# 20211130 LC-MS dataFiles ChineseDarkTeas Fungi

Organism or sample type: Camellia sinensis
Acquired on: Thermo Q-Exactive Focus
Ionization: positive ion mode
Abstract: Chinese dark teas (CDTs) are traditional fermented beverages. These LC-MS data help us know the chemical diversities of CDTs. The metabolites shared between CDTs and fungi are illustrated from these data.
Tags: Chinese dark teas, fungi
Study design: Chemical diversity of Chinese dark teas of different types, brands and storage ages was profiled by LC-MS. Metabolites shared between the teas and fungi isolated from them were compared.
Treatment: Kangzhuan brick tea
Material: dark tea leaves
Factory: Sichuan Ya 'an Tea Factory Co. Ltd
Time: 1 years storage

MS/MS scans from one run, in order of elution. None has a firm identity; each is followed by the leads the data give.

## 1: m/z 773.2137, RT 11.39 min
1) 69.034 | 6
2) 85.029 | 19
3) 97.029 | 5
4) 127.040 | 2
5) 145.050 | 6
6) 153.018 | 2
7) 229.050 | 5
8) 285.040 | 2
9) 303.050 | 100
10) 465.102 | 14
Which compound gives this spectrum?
Ion C33H41O21+, likely [M+H]+ of C33H40O21; structure open. Class: Flavonoids.
Peak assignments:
465.102: C21H21O12+
303.050: C15H11O7+
229.050: C13H9O4+
145.050: C6H9O4+
97.029: C5H5O2+
85.029: C4H5O2+
69.034: C4H5O+
Possible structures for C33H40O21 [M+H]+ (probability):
CC1OC(OC2C(Oc3c(-c4ccc(O)c(O)c4)oc4cc(OC5OC(CO)C(O)C(O)C5O)cc(O)c4c3=O)OC(CO)C(O)C2O)C(O)C(O)C1O 0.08
CC1OC(OCC2OC(Oc3c(-c4ccc(O)cc4)oc4cc(O)c(OC5OC(CO)C(O)C(O)C5O)c(O)c4c3=O)C(O)C(O)C2O)C(O)C(O)C1O 0.04
CC1OC(OCC2OC(Oc3cc(O)c4c(=O)c(OC5OC(CO)C(O)C(O)C5O)c(-c5ccc(O)c(O)c5)oc4c3)C(O)C(O)C2O)C(O)C(O)C1O 0.03
other 0.85

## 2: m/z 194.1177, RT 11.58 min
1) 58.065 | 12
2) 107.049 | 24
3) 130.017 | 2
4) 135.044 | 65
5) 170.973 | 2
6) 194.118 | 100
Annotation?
Ion C11H16NO2+, likely [M]+ of C11H16NO2; structure open.
Peak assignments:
194.118: C11H16NO2+ (precursor)
135.044: C8H7O2+
107.049: C7H7O+
58.065: C3H8N+
Possible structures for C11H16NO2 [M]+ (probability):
(4-carboxyphenyl)methyl-trimethylazanium, C[N+](C)(C)Cc1ccc(C(=O)O)cc1 0.52
(3-carboxyphenyl)methyl-trimethylazanium, C[N+](C)(C)Cc1cccc(C(=O)O)c1 0.06
other 0.42

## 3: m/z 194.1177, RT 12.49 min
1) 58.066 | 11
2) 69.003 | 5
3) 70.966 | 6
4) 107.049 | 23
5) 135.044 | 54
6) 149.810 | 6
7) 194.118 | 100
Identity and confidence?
Ion C11H16NO2+, likely [M]+ of C11H16NO2; structure open.
Peak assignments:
194.118: C11H16NO2+ (precursor)
135.044: C8H7O2+
107.049: C7H7O+
58.066: C3H8N+
Possible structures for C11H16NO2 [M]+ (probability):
(4-carboxyphenyl)methyl-trimethylazanium, C[N+](C)(C)Cc1ccc(C(=O)O)cc1 0.51
(3-carboxyphenyl)methyl-trimethylazanium, C[N+](C)(C)Cc1cccc(C(=O)O)c1 0.06
other 0.43

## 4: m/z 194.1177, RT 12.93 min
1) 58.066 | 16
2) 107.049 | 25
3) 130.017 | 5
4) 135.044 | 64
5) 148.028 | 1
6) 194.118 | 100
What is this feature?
Ion C11H16NO2+, likely [M]+ of C11H16NO2; structure open.
Peak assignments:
194.118: C11H16NO2+ (precursor)
135.044: C8H7O2+
107.049: C7H7O+
58.066: C3H8N+
Possible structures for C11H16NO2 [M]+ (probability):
(4-carboxyphenyl)methyl-trimethylazanium, C[N+](C)(C)Cc1ccc(C(=O)O)cc1 0.52
(3-carboxyphenyl)methyl-trimethylazanium, C[N+](C)(C)Cc1cccc(C(=O)O)c1 0.06
other 0.42

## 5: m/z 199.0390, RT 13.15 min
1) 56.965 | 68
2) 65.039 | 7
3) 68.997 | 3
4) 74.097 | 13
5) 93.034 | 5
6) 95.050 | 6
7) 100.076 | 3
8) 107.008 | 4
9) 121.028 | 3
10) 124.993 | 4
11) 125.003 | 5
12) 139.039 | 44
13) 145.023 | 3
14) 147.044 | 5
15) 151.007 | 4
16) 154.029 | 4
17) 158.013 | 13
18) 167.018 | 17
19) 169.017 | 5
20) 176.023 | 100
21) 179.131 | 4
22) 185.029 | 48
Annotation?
Fragments with one fitting formula: 95.050 C6H7O+, 93.034 C6H5O+.

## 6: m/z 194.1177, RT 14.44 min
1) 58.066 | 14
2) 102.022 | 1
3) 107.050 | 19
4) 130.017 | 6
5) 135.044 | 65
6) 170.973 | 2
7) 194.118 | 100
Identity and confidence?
Ion C11H16NO2+, likely [M]+ of C11H16NO2; structure open.
Peak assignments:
194.118: C11H16NO2+ (precursor)
135.044: C8H7O2+
107.050: C7H7O+
58.066: C3H8N+
Possible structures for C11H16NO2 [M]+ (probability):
(4-carboxyphenyl)methyl-trimethylazanium, C[N+](C)(C)Cc1ccc(C(=O)O)cc1 0.52
(3-carboxyphenyl)methyl-trimethylazanium, C[N+](C)(C)Cc1cccc(C(=O)O)c1 0.06
other 0.42

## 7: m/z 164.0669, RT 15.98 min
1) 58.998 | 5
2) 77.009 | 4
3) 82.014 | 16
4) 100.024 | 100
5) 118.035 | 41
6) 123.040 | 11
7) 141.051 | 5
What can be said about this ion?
Probably not a sample metabolite as such: magnesium adduct ion, MgC6H10N3O+.

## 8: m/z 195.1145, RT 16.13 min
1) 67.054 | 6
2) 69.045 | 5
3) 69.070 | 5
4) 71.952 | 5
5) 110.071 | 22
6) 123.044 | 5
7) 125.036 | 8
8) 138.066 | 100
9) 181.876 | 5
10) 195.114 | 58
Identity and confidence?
Tentative composition C8H20O3P+. This spectrum alone may not be enough to confirm it.

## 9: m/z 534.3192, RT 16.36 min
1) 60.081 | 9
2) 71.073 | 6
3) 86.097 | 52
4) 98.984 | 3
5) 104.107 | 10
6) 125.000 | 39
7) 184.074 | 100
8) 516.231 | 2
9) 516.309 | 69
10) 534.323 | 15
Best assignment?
Likely the lipid PC 18:2 (C26H48NO8P, [M+H]+).
Peak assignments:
534.323: C26H49NO8P+ (precursor)
516.309: C26H47NO7P+
184.074: C5H15NO4P+
125.000: C2H6O4P+
104.107: C5H14NO+
86.097: C5H12N+
60.081: C3H10N+

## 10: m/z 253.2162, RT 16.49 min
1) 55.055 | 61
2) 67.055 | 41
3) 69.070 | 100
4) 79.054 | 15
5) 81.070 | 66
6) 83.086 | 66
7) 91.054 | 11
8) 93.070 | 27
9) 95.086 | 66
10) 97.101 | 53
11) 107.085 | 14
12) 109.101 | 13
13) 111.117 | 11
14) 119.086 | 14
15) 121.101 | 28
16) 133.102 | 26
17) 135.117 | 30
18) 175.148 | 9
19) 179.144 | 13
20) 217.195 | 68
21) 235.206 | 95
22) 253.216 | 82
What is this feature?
Tentatively the lipid FA 16:1;O (C16H30O3, [M+H-H2O]+).
Peak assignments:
253.216: C16H29O2+ (precursor)
235.206: C16H27O+
217.195: C16H25+
179.144: C12H19O+
175.148: C13H19+
135.117: C10H15+
133.102: C10H13+
121.101: C9H13+
119.086: C9H11+
111.117: C8H15+
109.101: C8H13+
107.085: C8H11+
97.101: C7H13+
95.086: C7H11+
93.070: C7H9+
91.054: C7H7+
83.086: C6H11+
81.070: C6H9+
79.054: C6H7+
69.070: C5H9+
67.055: C5H7+
55.055: C4H7+

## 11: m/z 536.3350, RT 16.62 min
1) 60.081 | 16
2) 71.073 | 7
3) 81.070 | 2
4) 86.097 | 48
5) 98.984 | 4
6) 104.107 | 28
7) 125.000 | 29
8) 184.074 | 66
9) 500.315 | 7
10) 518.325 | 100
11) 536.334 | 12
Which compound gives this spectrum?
Tentatively the lipid LPC 18:2;O (C26H50NO8P, [M+H]+).
Peak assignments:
536.334: C26H51NO8P+ (precursor)
518.325: C26H49NO7P+
500.315: C26H47NO6P+
184.074: C5H15NO4P+
125.000: C2H6O4P+
104.107: C5H14NO+
86.097: C5H12N+
60.081: C3H10N+

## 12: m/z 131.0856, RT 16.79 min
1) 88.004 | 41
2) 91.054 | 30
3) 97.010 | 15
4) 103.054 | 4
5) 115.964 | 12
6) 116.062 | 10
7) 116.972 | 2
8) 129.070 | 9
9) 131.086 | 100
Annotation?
Tentative composition C10H11+.

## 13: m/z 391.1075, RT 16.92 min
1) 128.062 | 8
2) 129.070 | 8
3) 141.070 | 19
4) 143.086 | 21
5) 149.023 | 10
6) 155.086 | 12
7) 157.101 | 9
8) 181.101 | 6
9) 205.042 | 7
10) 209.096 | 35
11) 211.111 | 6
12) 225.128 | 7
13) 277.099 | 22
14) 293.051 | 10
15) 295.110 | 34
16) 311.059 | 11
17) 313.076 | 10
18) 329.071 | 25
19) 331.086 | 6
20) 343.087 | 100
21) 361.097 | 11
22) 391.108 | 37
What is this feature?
Neutral losses: CH2O to 361.097. Fragments with one fitting formula: 157.101 C12H13+, 155.086 C12H11+, 149.023 C8H5O3+, 143.086 C11H11+, 141.070 C11H9+, 129.070 C10H9+.

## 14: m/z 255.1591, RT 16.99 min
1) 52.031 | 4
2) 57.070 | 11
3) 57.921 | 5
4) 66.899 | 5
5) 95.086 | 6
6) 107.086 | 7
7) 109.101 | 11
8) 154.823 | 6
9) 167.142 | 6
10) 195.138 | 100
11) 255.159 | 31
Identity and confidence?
Tentative composition C14H23O4+.
Peak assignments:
255.159: C14H23O4+ (precursor)
195.138: C12H19O2+
167.142: C11H19O+
109.101: C8H13+
107.086: C8H11+
95.086: C7H11+
57.070: C4H9+

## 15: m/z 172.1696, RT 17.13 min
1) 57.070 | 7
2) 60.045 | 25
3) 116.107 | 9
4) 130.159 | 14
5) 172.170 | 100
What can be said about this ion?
Likely N,N-Dibutylacetamide, CCCCN(CCCC)C(C)=O (C10H21NO, [M+H]+).
Peak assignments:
172.170: C10H22NO+ (precursor)
130.159: C8H20N+
116.107: C6H14NO+ (*N(CCCC)C(C)=O)
60.045: C2H6NO+
57.070: C4H9+ (*CCCC)
Possible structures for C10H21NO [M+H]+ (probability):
N,N-Dibutylacetamide, CCCCN(CCCC)C(C)=O 0.70
other 0.30

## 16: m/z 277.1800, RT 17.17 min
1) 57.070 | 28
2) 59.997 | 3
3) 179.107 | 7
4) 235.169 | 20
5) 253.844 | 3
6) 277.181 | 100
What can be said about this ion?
Ion C17H25O3+, likely [M+H]+ of C17H24O3; structure open.
Peak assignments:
277.181: C17H25O3+ (precursor)
235.169: C15H23O2+
179.107: C11H15O2+
57.070: C4H9+

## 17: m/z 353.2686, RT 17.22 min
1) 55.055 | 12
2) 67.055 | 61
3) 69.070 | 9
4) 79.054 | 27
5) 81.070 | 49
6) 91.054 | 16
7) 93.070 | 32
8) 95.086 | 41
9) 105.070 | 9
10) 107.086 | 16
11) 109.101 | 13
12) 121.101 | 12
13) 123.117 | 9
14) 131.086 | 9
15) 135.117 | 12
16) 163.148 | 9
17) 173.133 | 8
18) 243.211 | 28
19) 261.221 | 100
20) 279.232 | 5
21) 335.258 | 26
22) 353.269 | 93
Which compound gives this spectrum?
Tentatively the lipid MG 18:3 (C21H36O4, [M+H]+).
Peak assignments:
353.269: C21H37O4+ (precursor)
335.258: C21H35O3+
279.232: C18H31O2+
261.221: C18H29O+
243.211: C18H27+
173.133: C13H17+
163.148: C12H19+
135.117: C10H15+
131.086: C10H11+
123.117: C9H15+
121.101: C9H13+
109.101: C8H13+
107.086: C8H11+
105.070: C8H9+
95.086: C7H11+
93.070: C7H9+
91.054: C7H7+
81.070: C6H9+
79.054: C6H7+
69.070: C5H9+
67.055: C5H7+
55.055: C4H7+

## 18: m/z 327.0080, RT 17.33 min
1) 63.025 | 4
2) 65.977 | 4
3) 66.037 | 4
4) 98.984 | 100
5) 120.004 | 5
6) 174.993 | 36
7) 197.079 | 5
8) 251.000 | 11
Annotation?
Tentative composition C9H19Cl3O4P+.
Possible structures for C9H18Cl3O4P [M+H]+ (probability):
Tris(2-chloropropyl) phosphate, CC(Cl)COP(=O)(OCC(C)Cl)OCC(C)Cl 0.38
Tris(1-chloro-2-propyl)phosphate, CC(CCl)OP(=O)(OC(C)CCl)OC(C)CCl 0.17
bis(1-chloropropan-2-yl) 2-chloropropyl phosphate, CC(Cl)COP(=O)(OC(C)CCl)OC(C)CCl 0.06
1-chloropropan-2-yl bis(2-chloropropyl) phosphate, CC(Cl)COP(=O)(OCC(C)Cl)OC(C)CCl 0.04
Tris(3-chloropropyl) phosphate, O=P(OCCCCl)(OCCCCl)OCCCCl 0.04
other 0.31

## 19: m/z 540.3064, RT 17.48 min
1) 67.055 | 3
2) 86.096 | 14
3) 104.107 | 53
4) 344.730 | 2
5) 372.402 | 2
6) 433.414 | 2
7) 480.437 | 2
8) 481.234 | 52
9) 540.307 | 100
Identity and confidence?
Ion C26H48NNaO7P+, likely [M+Na]+ of C26H48NO7P; structure open. Class: Glycerophospholipids.
Peak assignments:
540.307: C26H48NNaO7P+ (precursor)
481.234: C23H39NaO7P+
104.107: C5H14NO+
86.096: C5H12N+
67.055: C5H7+

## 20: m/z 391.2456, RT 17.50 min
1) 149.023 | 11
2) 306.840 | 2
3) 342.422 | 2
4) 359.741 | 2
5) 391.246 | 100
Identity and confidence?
Tentative composition C21H36NaO5+.
Peak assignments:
391.246: C21H36NaO5+ (precursor)
149.023: C8H5O3+
Possible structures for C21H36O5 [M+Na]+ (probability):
CCCCCCCc1ccc(OCCOCCOCCOCCO)cc1 (in silico) 0.10
OCCCCCCCCCc1ccc(OCCOCCOCCO)cc1 (in silico) 0.03
other 0.87

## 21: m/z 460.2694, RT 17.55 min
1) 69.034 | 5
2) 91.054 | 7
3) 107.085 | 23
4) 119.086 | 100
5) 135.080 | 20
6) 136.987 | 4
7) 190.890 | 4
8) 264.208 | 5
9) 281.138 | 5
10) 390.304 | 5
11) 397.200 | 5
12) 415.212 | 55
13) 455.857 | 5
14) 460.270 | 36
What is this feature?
Tentative composition C26H38NO6+. A better scan would help confirm this.
Peak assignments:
460.270: C26H38NO6+ (precursor)
415.212: C24H31O6+
397.200: C24H29O5+
281.138: C15H21O5+
135.080: C9H11O+
119.086: C9H11+
107.085: C8H11+
91.054: C7H7+
69.034: C4H5O+

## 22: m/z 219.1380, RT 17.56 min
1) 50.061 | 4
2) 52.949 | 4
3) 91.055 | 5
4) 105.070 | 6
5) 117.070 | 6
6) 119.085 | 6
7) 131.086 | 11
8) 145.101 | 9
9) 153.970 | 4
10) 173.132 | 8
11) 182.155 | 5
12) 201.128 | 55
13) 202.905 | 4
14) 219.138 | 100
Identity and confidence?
[M+H]+ of C14H18O2; a weak lead is Pterosin B, Cc1cc2c(c(C)c1CCO)C(=O)C(C)C2 or something close to it.
Peak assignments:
219.138: C14H19O2+ (precursor)
201.128: C14H17O+
173.132: C13H17+
145.101: C11H13+
131.086: C10H11+
119.085: C9H11+
117.070: C9H9+
105.070: C8H9+
91.055: C7H7+
Possible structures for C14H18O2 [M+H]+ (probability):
Pterosin B, Cc1cc2c(c(C)c1CCO)C(=O)C(C)C2 0.44
5-ethyl-3-hydroxy-3,8-dimethyl-1,2-dihydroazulen-6-one, CCc1cc2c(c(C)cc1=O)CCC2(C)O 0.03
other 0.53
